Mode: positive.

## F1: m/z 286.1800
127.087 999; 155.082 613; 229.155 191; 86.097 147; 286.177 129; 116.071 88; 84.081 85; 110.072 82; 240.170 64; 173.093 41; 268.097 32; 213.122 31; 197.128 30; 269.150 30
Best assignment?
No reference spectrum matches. No formula scored well. Low-mass fragments fit 116.071 C5H10NO2+, 86.097 C5H12N+, 84.081 C5H10N+. Eluted at 49 s.

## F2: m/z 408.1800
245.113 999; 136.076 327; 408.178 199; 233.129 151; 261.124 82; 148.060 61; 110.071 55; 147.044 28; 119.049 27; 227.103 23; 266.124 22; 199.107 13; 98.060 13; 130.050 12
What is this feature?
[M+H]+ of C19H25N3O7; probably Tyr-Pro-Glu, NC(Cc1ccc(O)cc1)C(=O)N1CCCC1C(=O)NC(CCC(=O)O)C(=O)O or a near isomer. Likely class: Polypeptides. Eluted at 51 s.
Fragment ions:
m/z 408.178 C19H26N3O7+ (precursor)
m/z 261.124 C14H17N2O3+
m/z 245.113 C10H17N2O5+
m/z 233.129 C13H17N2O2+
m/z 148.060 C5H10NO4+
m/z 136.076 C8H10NO+
m/z 110.071 C5H8N3+
Ranked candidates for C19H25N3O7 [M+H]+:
Tyr-Pro-Glu, NC(Cc1ccc(O)cc1)C(=O)N1CCCC1C(=O)NC(CCC(=O)O)C(=O)O, p=0.77
something else, p=0.23

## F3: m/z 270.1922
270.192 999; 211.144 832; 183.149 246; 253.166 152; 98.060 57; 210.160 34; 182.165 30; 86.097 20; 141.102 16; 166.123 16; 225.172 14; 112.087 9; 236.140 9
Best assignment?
[M+H]+ of C12H23N5O2; a weak lead is cyclo(L-Leu-Arg), CC(C)CC1NC(=O)C(CCCNC(=N)N)NC1=O or something close to it. Likely class: Carboxylic acids and derivatives. Eluted at 52 s.
Fragment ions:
m/z 270.192 C12H24N5O2+ (precursor)
m/z 253.166 C12H21N4O2+ loss of NH3
m/z 211.144 C11H19N2O2+ loss of CH5N3
m/z 210.160 C11H20N3O+ loss of CH4N2O
m/z 183.149 C10H19N2O+ loss of C2H5N3O
m/z 98.060 C5H8NO+
Ranked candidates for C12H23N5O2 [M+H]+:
cyclo(L-Leu-Arg), CC(C)CC1NC(=O)C(CCCNC(=N)N)NC1=O, p=0.36
CCC(C)C1NC(=O)C(CCCNC(=N)N)NC1=O (in silico), p=0.08
something else, p=0.56

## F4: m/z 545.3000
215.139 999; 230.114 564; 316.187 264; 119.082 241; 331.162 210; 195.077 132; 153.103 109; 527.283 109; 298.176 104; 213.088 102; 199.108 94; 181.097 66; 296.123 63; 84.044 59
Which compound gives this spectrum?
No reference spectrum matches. No formula scored well. Low-mass fragments fit 119.082 C4H11N2O2+, 84.044 C4H6NO+. Eluted at 52 s.

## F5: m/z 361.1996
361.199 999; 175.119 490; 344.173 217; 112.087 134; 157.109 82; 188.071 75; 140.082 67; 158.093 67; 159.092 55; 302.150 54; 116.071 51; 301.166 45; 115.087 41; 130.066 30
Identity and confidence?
[M+H]+ of C17H24N6O3; a weak lead is N=C(N)NCCCC(N)C(=O)NC(Cc1c[nH]c2ccccc12)C(=O)O or something close to it. Likely class: Carboxylic acids and derivatives. Eluted at 53 s.
Fragment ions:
m/z 361.199 C17H25N6O3+ (precursor)
m/z 344.173 C17H22N5O3+ loss of NH3
m/z 302.150 C16H20N3O3+ loss of CH5N3
m/z 301.166 C16H21N4O2+ loss of CH4N2O
m/z 188.071 C11H10NO2+
m/z 175.119 C6H15N4O2+
m/z 159.092 C10H11N2+
m/z 158.093 C6H12N3O2+
m/z 157.109 C6H13N4O+
m/z 140.082 C6H10N3O+
m/z 130.066 C9H8N+
m/z 116.071 C5H10NO2+
m/z 115.087 C5H11N2O+
m/z 112.087 C5H10N3+
Ranked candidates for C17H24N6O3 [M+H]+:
N=C(N)NCCCC(N)C(=O)NC(Cc1c[nH]c2ccccc12)C(=O)O, p=0.57
NC(N)=NCCCC(N)C(=O)OC(=O)C(N)Cc1c[nH]c2ccccc12, p=0.05
something else, p=0.38

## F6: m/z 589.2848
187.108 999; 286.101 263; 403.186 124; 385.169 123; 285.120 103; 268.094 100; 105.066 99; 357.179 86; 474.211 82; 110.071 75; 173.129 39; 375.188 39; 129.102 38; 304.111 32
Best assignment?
Ion C24H41N6O11+, likely [M+H]+ of C24H40N6O11; structure open. A better scan would help confirm this. Eluted at 53 s.
Fragment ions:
m/z 474.211 C20H32N3O10+
m/z 403.186 C21H27N2O6+
m/z 286.101 C6H16N5O8+
m/z 268.094 C11H14N3O5+
m/z 187.108 C8H15N2O3+
m/z 110.071 C5H8N3+
m/z 105.066 C3H9N2O2+

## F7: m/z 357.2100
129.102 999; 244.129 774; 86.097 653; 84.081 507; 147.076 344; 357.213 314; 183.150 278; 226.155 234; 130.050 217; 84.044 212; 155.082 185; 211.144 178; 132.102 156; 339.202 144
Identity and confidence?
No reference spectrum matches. No formula scored well. Low-mass fragments fit 147.076 C5H11N2O3+, 130.050 C5H8NO3+, 86.097 C5H12N+, 84.081 C5H10N+, 84.044 C4H6NO+. Eluted at 57 s.

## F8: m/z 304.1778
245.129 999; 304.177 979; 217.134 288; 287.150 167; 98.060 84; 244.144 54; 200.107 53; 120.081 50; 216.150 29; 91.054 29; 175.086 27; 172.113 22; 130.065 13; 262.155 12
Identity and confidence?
[M+H]+ of C15H21N5O2; probably N=C(N)NCCCC1NC(=O)C(Cc2ccccc2)NC1=O or a near isomer. Likely class: Carboxylic acids and derivatives. Eluted at 58 s.
Fragment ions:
m/z 304.177 C15H22N5O2+ (precursor)
m/z 287.150 C15H19N4O2+ loss of NH3
m/z 245.129 C14H17N2O2+ loss of CH5N3
m/z 244.144 C14H18N3O+ loss of CH4N2O
m/z 217.134 C13H17N2O+ loss of C2H5N3O
m/z 200.107 C13H14NO+
m/z 120.081 C8H10N+
m/z 98.060 C5H8NO+
Ranked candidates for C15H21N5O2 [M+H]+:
N=C(N)NCCCC1NC(=O)C(Cc2ccccc2)NC1=O, p=0.75
something else, p=0.25

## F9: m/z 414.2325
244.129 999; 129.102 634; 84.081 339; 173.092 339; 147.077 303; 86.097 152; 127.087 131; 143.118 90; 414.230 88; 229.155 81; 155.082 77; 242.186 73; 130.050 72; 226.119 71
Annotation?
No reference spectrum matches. No formula scored well. Low-mass fragments fit 147.077 C5H11N2O3+, 130.050 C5H8NO3+, 86.097 C5H12N+, 84.081 C5H10N+. Eluted at 58 s.

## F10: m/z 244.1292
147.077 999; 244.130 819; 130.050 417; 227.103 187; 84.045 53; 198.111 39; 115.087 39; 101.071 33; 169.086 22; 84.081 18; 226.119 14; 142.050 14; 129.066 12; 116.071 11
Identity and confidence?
[M+H]+ of C10H17N3O4; a weak lead is Pro-Gln, NC(=O)CCC(NC(=O)C1CCCN1)C(=O)O or something close to it. Likely class: Carboxylic acids and derivatives. Eluted at 59 s.
Fragment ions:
m/z 244.130 C10H18N3O4+ (precursor)
m/z 227.103 C10H15N2O4+ loss of NH3
m/z 147.077 C5H11N2O3+ loss of C5H7NO
m/z 130.050 C5H8NO3+
m/z 84.045 C4H6NO+
Ranked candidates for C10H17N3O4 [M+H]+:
Pro-Gln, NC(=O)CCC(NC(=O)C1CCCN1)C(=O)O, p=0.67
something else, p=0.33

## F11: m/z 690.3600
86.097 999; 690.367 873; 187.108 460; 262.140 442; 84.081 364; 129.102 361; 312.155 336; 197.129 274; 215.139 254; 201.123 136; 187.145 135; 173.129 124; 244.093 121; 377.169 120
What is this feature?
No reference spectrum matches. No formula scored well. Low-mass fragments fit 86.097 C5H12N+, 84.081 C5H10N+. Eluted at 60 s.

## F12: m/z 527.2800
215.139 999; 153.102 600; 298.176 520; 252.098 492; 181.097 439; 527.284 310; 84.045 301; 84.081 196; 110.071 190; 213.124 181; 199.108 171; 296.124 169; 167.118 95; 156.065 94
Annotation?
Ion formula probably C23H39N6O8+. Eluted at 62 s.
Fragment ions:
m/z 527.284 C23H39N6O8+ (precursor)
m/z 298.176 C14H24N3O4+
m/z 296.124 C13H18N3O5+
m/z 252.098 C11H14N3O4+
m/z 215.139 C10H19N2O3+
m/z 213.124 C10H17N2O3+
m/z 199.108 C9H15N2O3+
m/z 181.097 C9H13N2O2+
m/z 167.118 C9H15N2O+
m/z 156.065 C7H10NO3+
m/z 153.102 C8H13N2O+
m/z 110.071 C5H8N3+
m/z 84.081 C5H10N+
m/z 84.045 C4H6NO+

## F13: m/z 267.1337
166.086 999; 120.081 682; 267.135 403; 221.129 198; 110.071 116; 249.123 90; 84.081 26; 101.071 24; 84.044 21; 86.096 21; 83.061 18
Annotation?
[M+H]+ of C13H18N2O4; probably H-Thr-Phe-OH, CC(O)C(N)C(=O)NC(Cc1ccccc1)C(=O)O or a near isomer. Likely class: Carboxylic acids and derivatives. Eluted at 63 s.
Fragment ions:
m/z 267.135 C13H19N2O4+ (precursor)
m/z 249.123 C13H17N2O3+ loss of H2O
m/z 221.129 C12H17N2O2+ loss of CH2O2
m/z 166.086 C9H12NO2+
m/z 120.081 C8H10N+
Ranked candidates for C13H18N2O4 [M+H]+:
H-Thr-Phe-OH, CC(O)C(N)C(=O)NC(Cc1ccccc1)C(=O)O, p=0.85
something else, p=0.15

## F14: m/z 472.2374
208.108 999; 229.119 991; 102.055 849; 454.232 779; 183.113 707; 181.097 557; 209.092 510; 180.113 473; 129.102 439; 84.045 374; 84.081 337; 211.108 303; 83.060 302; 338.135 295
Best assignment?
Ion C20H34N5O8+, likely [M+H]+ of C20H33N5O8; structure open. Eluted at 63 s.
Fragment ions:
m/z 454.232 C20H32N5O7+ loss of H2O
m/z 338.135 C15H20N3O6+
m/z 229.119 C10H17N2O4+
m/z 211.108 C10H15N2O3+
m/z 209.092 C10H13N2O3+
m/z 208.108 C10H14N3O2+
m/z 183.113 C9H15N2O2+
m/z 181.097 C9H13N2O2+
m/z 180.113 C9H14N3O+
m/z 129.102 C6H13N2O+
m/z 102.055 C4H8NO2+
m/z 84.081 C5H10N+
m/z 84.045 C4H6NO+
m/z 83.060 C4H7N2+
Ranked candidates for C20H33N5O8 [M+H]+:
CC(C)C(NC(=O)C(CCC(=O)O)NC(=O)C1CCCN1C(=O)C(N)CCC(N)=O)C(=O)O (in silico), p=0.13
CC(C)C(NC(=O)C(CCC(=O)O)NC(=O)C(CCC(N)=O)NC(=O)C1CCCN1)C(=O)O (in silico), p=0.03
something else, p=0.84

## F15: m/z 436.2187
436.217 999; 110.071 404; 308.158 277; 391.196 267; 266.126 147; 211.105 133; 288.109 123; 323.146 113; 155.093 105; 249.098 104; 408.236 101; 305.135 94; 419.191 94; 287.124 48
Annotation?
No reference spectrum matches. No formula scored well. Losses from the precursor: NH3 to 419.191, CH3NO to 391.196. Eluted at 64 s.

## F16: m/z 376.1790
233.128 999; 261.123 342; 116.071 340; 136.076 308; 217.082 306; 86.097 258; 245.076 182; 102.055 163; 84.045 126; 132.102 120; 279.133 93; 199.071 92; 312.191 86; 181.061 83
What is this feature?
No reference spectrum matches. No formula scored well. Low-mass fragments fit 116.071 C5H10NO2+, 102.055 C4H8NO2+, 86.097 C5H12N+, 84.045 C4H6NO+. Eluted at 65 s.

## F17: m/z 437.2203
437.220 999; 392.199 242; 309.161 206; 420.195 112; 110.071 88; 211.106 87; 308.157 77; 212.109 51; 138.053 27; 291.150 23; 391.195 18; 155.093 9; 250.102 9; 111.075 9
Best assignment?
Ion C18H31N5NaO6+, likely [M+Na]+ of C18H31N5O6; structure open. Likely class: Polypeptides. The selected precursor is its M+1 isotope peak. Eluted at 68 s.

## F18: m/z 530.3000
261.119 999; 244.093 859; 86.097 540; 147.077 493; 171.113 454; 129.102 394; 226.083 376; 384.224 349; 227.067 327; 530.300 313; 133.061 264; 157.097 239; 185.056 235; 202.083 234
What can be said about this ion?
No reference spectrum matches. No formula scored well. Low-mass fragments fit 147.077 C5H11N2O3+, 86.097 C5H12N+. Eluted at 68 s.

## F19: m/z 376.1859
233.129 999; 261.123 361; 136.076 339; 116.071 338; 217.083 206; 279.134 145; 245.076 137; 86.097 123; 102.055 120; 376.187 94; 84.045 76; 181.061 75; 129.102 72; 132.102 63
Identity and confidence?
[M+H]+ of C19H25N3O5; a weak lead is Pro-Tyr-Pro, O=C(NC(Cc1ccc(O)cc1)C(=O)N1CCCC1C(=O)O)C1CCCN1 or something close to it. Eluted at 69 s.
Fragment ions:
m/z 376.187 C19H26N3O5+ (precursor)
m/z 279.134 C14H19N2O4+ loss of C5H7NO
m/z 261.123 C14H17N2O3+
m/z 233.129 C13H17N2O2+
m/z 217.083 C8H13N2O5+
m/z 181.061 C8H9N2O3+
m/z 136.076 C8H10NO+
m/z 132.102 C6H14NO2+
m/z 129.102 C6H13N2O+
m/z 116.071 C5H10NO2+
m/z 102.055 C4H8NO2+
m/z 86.097 C5H12N+
m/z 84.045 C4H6NO+
Ranked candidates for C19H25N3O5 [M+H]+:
Pro-Tyr-Pro, O=C(NC(Cc1ccc(O)cc1)C(=O)N1CCCC1C(=O)O)C1CCCN1, p=0.69
something else, p=0.31

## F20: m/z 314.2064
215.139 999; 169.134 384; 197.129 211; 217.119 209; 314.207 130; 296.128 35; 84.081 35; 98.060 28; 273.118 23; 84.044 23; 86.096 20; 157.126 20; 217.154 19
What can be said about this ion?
[M+H]+ of C15H27N3O4; a weak lead is Val-Pro-Val, CC(C)C(N)C(=O)N1CCCC1C(=O)NC(C(=O)O)C(C)C or something close to it. Eluted at 71 s.
Fragment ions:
m/z 314.207 C15H28N3O4+ (precursor)
m/z 217.119 C9H17N2O4+ loss of C6H11N
m/z 215.139 C10H19N2O3+ loss of C5H9NO
m/z 197.129 C10H17N2O2+
m/z 169.134 C9H17N2O+
Ranked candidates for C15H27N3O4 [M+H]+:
Val-Pro-Val, CC(C)C(N)C(=O)N1CCCC1C(=O)NC(C(=O)O)C(C)C, p=0.69
something else, p=0.31

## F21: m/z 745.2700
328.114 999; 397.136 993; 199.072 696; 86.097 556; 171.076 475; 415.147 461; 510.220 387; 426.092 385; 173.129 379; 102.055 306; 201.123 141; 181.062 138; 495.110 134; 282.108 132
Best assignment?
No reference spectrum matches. No formula scored well. Low-mass fragments fit 171.076 C7H11N2O3+, 102.055 C4H8NO2+, 86.097 C5H12N+. Eluted at 77 s.

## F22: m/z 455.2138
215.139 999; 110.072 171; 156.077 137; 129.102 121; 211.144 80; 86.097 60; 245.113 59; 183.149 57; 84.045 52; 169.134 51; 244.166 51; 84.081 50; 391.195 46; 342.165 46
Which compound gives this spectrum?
Ion formula probably C24H31N4O3S+. Eluted at 78 s.
Fragment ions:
m/z 391.195 C23H27N4S+ loss of CH2O2 + H2O
m/z 244.166 C11H22N3O3+
m/z 215.139 C10H19N2O3+
m/z 211.144 C11H19N2O2+
m/z 183.149 C10H19N2O+
m/z 169.134 C9H17N2O+
m/z 156.077 C6H10N3O2+
m/z 129.102 C6H13N2O+
m/z 110.072 C5H8N3+
m/z 86.097 C5H12N+
m/z 84.081 C5H10N+
m/z 84.045 C4H6NO+

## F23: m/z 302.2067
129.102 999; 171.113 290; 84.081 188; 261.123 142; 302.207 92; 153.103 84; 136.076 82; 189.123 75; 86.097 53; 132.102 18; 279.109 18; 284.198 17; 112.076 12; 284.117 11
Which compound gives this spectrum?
Ion C14H28N3O4+, likely [M+H]+ of C14H27N3O4; structure open. Likely class: Carboxylic acids and derivatives. Eluted at 78 s.
Fragment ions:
m/z 302.207 C14H28N3O4+ (precursor)
m/z 189.123 C8H17N2O3+
m/z 171.113 C8H15N2O2+
m/z 153.103 C8H13N2O+
m/z 136.076 C8H10NO+
m/z 129.102 C6H13N2O+
m/z 86.097 C5H12N+
m/z 84.081 C5H10N+
Ranked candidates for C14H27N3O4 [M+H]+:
CC(=O)NC(CCCCN)C(=O)NC(CC(C)C)C(=O)O (in silico), p=0.08
CCC(C)C(NC(=O)C(CCCCN)NC(C)=O)C(=O)O (in silico), p=0.03
something else, p=0.89

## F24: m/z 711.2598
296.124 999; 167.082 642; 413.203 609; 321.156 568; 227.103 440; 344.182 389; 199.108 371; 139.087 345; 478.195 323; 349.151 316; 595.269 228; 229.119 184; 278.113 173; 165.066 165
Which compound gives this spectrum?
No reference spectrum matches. Tentative formulas, best first: C24H47N4O18S+ (score 0.87, explains 100%). Under C24H47N4O18S+: fragments: 595.269 C20H43N4O16+, 413.203 C17H33O11+, 344.182 C15H26N3O6+, 278.113 C13H16N3O4+, 229.119 C10H17N2O4+, 227.103 C10H15N2O4+, 199.108 C9H15N2O3+, 167.082 C8H11N2O2+, 165.066 C8H9N2O2+, 139.087 C7H11N2O+. Eluted at 80 s.

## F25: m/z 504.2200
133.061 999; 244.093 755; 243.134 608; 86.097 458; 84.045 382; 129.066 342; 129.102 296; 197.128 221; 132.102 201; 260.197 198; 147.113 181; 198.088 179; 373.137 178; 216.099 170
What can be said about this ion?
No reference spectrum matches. No formula scored well. Low-mass fragments fit 147.113 C6H15N2O2+, 129.066 C5H9N2O2+, 86.097 C5H12N+, 84.045 C4H6NO+. Eluted at 82 s.

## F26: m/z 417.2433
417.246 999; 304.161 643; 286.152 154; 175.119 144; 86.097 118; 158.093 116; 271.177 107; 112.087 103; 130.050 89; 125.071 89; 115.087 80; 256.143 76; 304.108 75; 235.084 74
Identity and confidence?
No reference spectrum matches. No formula scored well. Low-mass fragments fit 130.050 C5H8NO3+, 115.087 C5H11N2O+, 86.097 C5H12N+. Eluted at 83 s.

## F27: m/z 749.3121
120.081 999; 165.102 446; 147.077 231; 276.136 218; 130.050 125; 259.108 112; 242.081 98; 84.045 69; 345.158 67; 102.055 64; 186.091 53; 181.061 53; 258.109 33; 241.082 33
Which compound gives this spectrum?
Ion formula probably C32H45N8O13+. Eluted at 83 s.
Fragment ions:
m/z 276.136 C14H18N3O3+
m/z 259.108 C14H15N2O3+
m/z 242.081 C14H12NO3+
m/z 186.091 C12H12NO+
m/z 181.061 C8H9N2O3+
m/z 165.102 C9H13N2O+
m/z 147.077 C5H11N2O3+
m/z 130.050 C5H8NO3+
m/z 120.081 C8H10N+
m/z 102.055 C4H8NO2+
m/z 84.045 C4H6NO+

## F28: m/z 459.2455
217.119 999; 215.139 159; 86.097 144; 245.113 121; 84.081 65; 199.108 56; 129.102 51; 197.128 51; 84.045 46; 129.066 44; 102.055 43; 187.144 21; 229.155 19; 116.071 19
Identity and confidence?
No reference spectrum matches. No formula scored well. Low-mass fragments fit 86.097 C5H12N+, 84.081 C5H10N+. Eluted at 85 s.

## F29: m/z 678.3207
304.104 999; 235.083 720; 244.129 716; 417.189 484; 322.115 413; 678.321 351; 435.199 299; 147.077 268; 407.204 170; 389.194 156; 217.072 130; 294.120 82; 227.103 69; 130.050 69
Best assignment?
Ion formula probably C29H44N9O10+. Likely class: Polypeptides. Eluted at 86 s.
Fragment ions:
m/z 678.321 C29H44N9O10+ (precursor)
m/z 147.077 C5H11N2O3+
m/z 130.050 C5H8NO3+

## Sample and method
Species: Bacillus subtilis
Acquired on: Q Exactive
Sample metadata: medium: LB; material: whole cells
Project: Bacilus subtilis fungus interaction II
